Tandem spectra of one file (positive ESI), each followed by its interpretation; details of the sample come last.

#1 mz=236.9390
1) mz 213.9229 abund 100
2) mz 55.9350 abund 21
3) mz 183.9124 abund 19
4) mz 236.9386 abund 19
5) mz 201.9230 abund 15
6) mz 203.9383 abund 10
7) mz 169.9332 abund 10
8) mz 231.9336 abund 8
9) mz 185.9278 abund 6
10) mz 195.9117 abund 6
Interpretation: Likely inorganic or metal-containing ion. RT 0.6 min.

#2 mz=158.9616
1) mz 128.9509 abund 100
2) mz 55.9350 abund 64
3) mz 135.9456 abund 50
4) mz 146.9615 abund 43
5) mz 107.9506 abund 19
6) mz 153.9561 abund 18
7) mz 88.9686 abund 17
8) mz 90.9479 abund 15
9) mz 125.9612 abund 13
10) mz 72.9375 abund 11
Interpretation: Likely inorganic or metal-containing ion. RT 0.6 min.

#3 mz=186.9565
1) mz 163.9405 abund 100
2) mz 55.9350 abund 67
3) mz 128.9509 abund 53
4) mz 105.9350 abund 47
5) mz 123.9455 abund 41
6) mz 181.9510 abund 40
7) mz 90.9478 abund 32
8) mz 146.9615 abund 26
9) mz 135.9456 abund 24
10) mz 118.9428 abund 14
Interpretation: Likely inorganic or metal-containing ion. RT 0.6 min.

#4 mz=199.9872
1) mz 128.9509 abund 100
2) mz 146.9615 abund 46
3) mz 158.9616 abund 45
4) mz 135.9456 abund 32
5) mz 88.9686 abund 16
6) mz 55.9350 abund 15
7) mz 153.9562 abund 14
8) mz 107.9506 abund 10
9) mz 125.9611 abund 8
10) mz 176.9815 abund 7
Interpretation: Likely inorganic or metal-containing ion. RT 0.6 min.

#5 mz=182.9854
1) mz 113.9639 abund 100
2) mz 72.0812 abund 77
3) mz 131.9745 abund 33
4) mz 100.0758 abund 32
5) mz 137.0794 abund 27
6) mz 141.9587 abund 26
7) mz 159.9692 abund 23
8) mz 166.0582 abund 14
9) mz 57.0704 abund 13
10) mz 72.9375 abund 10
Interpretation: Probably not a sample metabolite as such: iron adduct ion, FeC5H7N2O2+. RT 0.6 min.

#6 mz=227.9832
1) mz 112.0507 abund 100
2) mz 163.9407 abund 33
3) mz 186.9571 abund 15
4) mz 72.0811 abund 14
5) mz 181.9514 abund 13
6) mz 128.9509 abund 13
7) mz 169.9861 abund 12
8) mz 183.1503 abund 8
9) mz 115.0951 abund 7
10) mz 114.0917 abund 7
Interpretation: Likely inorganic or metal-containing ion. RT 0.6 min.

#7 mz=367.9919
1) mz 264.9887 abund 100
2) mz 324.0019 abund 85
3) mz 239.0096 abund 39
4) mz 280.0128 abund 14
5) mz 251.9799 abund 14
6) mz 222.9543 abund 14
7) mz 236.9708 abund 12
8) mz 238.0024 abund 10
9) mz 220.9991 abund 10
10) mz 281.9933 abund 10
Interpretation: Likely metal adduct ion. RT 0.6 min.

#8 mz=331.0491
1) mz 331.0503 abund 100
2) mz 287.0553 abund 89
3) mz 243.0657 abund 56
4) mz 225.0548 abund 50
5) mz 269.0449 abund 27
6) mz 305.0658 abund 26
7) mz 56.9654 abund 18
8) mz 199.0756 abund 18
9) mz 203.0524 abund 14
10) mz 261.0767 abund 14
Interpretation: Probably not a sample metabolite as such: calcium adduct ion, CaC15H15O6+. RT 0.6 min.

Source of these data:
Sample origin: Mus musculus
Instrument: Q Exactive
Study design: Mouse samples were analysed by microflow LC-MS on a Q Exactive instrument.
Preparation in this study: Microflow LC on a Q Exactive.
Method: microflow LC, Q Exactive
Study: 07192021 samples QE data
